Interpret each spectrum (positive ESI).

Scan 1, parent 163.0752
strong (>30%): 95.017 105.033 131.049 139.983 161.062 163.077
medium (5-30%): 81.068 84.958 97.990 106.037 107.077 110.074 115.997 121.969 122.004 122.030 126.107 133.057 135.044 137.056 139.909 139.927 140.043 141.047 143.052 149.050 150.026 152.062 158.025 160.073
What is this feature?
Tentative composition C10H11O2+. May be an in-source fragment. Some main peaks are unassigned, so the spectrum may be mixed. Observed at 152 s.

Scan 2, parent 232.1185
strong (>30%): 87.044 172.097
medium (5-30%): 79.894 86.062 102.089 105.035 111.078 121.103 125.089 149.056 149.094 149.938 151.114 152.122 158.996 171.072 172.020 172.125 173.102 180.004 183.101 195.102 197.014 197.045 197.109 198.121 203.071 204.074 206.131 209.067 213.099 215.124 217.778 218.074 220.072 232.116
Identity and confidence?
Tentative composition C10H18NO5+. Confidence 0.57. Observed at 155 s.
Assigned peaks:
- m/z 87.044 C4H7O2+
- m/z 172.097 C8H14NO3+ loss of C2H4O2
- m/z 232.116 C10H18NO5+ precursor
Candidates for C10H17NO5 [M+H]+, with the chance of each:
- 2-[acetyl(2-acetyloxyethyl)amino]ethyl acetate, CC(=O)OCCN(CCOC(C)=O)C(C)=O (0.20)
- none of these (0.80)

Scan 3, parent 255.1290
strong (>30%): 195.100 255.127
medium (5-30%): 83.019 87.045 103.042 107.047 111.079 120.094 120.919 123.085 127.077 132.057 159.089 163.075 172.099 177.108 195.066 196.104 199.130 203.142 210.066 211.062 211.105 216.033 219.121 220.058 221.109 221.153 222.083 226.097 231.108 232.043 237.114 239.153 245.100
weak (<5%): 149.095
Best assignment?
Not annotated. Observed at 161 s.

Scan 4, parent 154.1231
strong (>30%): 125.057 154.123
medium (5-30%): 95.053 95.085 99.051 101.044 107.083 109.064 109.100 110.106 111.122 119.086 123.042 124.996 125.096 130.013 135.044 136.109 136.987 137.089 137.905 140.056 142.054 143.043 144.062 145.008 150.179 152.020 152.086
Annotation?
Tentative composition C9H16NO+. May be an in-source fragment. Some main peaks are unassigned, so the spectrum may be mixed. Observed at 164 s.

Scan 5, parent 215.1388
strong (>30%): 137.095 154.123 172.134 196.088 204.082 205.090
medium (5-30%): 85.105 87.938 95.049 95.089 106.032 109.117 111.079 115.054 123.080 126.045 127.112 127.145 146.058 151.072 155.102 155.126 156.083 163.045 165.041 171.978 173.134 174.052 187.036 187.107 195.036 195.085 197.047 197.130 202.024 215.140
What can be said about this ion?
Tentative composition C10H19N2O3+. Observed at 167 s.

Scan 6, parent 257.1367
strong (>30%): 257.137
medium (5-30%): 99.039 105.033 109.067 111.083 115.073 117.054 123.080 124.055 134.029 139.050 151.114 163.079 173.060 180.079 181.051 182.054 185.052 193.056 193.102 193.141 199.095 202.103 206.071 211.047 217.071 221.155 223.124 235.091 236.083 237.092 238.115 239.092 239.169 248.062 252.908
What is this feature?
Tentative composition C13H21O5+. This ion alone may not settle the call. Observed at 168 s.

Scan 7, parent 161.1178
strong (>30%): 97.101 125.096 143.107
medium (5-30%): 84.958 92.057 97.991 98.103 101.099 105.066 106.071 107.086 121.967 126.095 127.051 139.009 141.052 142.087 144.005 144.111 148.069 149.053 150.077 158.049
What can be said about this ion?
C8H17O3+; most likely C8H16O3 as [M+H]+. No structure assigned. Confidence 0.83. Observed at 170 s.
Assigned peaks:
- m/z 97.101 C7H13+ loss of CH2O2 + H2O
- m/z 107.086 C8H11+ loss of 3 H2O
- m/z 125.096 C8H13O+ loss of 2 H2O
- m/z 143.107 C8H15O2+ loss of H2O
Candidates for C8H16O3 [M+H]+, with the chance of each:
- 3-Hydroxyoctanoic acid, CCCCCC(O)CC(=O)O (0.11)
- 4-ethyl-3-hydroxyhexanoic acid, CCC(CC)C(O)CC(=O)O (0.04)
- none of these (0.85)

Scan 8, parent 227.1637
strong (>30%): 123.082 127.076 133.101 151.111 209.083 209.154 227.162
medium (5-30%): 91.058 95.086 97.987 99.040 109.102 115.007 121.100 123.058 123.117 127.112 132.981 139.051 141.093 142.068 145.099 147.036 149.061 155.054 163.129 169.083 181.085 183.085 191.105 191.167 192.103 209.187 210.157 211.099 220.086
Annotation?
Tentative composition C13H23O3+. Some main peaks are unassigned, so the spectrum may be mixed. Observed at 170 s.

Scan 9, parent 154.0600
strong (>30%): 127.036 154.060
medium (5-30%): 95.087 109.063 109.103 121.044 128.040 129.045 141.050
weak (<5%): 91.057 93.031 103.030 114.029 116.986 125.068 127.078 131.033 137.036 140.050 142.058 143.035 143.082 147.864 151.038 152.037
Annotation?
Ranked ion formulas (unconfirmed): C6H8N3O2+ (score 0.50, explains 33%). Observed at 171 s.

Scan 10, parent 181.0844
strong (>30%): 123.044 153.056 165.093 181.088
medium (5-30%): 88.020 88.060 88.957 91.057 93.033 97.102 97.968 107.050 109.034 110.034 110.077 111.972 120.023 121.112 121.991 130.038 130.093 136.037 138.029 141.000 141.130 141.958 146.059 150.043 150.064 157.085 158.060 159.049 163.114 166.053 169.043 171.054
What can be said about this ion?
Tentative composition C10H13O3+. This ion alone may not settle the call. Observed at 174 s.

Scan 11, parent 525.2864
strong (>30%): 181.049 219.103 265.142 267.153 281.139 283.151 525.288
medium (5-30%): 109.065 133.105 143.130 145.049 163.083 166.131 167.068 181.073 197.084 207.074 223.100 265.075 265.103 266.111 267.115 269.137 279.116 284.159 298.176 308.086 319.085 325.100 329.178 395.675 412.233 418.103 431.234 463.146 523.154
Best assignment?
Tentatively undecaethylene glycol, OCCOCCOCCOCCOCCOCCOCCOCCOCCOCCOCCO (C22H46O12, [M+Na]+). This ion alone may not settle the call. Confidence 0.63. Observed at 176 s.
Assigned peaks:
- m/z 109.065 C7H9O+
- m/z 219.103 C13H15O3+
- m/z 319.085 C9H19O12+
- m/z 329.178 C13H29O9+
- m/z 525.288 C22H46NaO12+ precursor

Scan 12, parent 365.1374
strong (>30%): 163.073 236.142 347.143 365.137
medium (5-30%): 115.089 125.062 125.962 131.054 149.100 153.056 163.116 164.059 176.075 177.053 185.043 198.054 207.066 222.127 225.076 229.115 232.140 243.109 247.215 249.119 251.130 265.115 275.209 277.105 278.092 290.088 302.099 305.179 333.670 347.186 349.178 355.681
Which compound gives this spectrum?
Tentative composition C20H22NaO5+. This ion alone may not settle the call. Some main peaks are unassigned, so the spectrum may be mixed. Observed at 179 s.

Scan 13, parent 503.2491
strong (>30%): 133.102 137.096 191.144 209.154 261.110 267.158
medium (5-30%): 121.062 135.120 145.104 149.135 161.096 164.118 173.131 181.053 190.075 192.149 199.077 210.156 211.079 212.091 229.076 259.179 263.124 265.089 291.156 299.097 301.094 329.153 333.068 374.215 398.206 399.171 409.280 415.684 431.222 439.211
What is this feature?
C24H39O11+; most likely C24H38O11 as [M+H]+. No structure assigned. Confidence 0.78. Observed at 179 s.
Assigned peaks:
- m/z 133.102 C10H13+
- m/z 137.096 C9H13O+
- m/z 161.096 C11H13O+
- m/z 173.131 C13H17+
- m/z 191.144 C13H19O+
- m/z 199.077 C13H11O2+
- m/z 209.154 C13H21O2+
- m/z 261.110 C15H17O4+
- m/z 267.158 C15H23O4+
- m/z 299.097 C10H19O10+
- m/z 301.094 C13H17O8+
Candidates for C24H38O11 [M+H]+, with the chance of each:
- CC1=CC(=O)CC(C)(C)C1C=CC(C)OC1OC(CO)C(O)C(O)C1OC1OCC(O)(CO)C1O (0.13)
- Eriojaposide A, CC1=CC(=O)CC(C)(C)C1C=CC(C)OC1OC(COC2OCC(O)C(O)C2O)C(O)C(O)C1O (0.09)
- 3-Oxo-alpha-ionol 9-[apiosyl-(1->6)-glucoside], CC1=CC(=O)CC(C)(C)C1C=CC(C)OC1OC(COC2OCC(O)(CO)C2O)C(O)C(O)C1O (0.05)
- CC1=CC(=O)CC(C)(C)C1C=CC(C)OC1OC(COC2OC(CO)C(O)C2O)C(O)C(O)C1O (0.03)
- none of these (0.70)

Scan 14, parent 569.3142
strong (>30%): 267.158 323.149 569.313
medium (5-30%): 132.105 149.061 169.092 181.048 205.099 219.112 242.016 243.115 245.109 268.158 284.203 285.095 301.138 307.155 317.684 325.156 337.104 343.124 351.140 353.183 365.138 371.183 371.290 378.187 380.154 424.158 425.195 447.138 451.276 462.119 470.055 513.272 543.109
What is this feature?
Tentative composition C24H50NaO13+. This ion alone may not settle the call. Observed at 180 s.

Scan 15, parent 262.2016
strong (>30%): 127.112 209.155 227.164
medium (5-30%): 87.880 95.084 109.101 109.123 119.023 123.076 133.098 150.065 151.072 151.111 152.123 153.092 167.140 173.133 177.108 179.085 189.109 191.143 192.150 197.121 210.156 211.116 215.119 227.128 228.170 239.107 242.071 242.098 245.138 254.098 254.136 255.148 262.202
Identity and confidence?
Tentative composition C13H28NO4+. A better scan would help confirm this. Confidence 0.80. Observed at 181 s.
Assigned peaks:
- m/z 95.084 C7H11+
- m/z 109.101 C8H13+
- m/z 127.112 C8H15O+
- m/z 151.111 C10H15O+
- m/z 173.133 C13H17+ loss of H11NO4
- m/z 191.143 C13H19O+ loss of H9NO3
- m/z 209.155 C13H21O2+ loss of 2 H2O + NH3
- m/z 227.164 C13H23O3+ loss of H2O + NH3
- m/z 262.202 C13H28NO4+ precursor

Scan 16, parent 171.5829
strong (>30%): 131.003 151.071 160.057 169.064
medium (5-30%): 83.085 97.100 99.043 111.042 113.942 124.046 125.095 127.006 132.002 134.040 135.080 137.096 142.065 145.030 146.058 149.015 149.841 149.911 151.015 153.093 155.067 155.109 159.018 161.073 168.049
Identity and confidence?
Unknown. Observed at 185 s.

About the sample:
Sample origin: Homo sapiens
Acquired on: maXis (Bruker Daltonics maXis series)
Preparation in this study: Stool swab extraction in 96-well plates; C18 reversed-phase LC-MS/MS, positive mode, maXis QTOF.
Sample: material: human stool
Title: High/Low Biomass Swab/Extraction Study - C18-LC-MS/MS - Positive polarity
Tags: HighBiomass, LowBiomass
Repository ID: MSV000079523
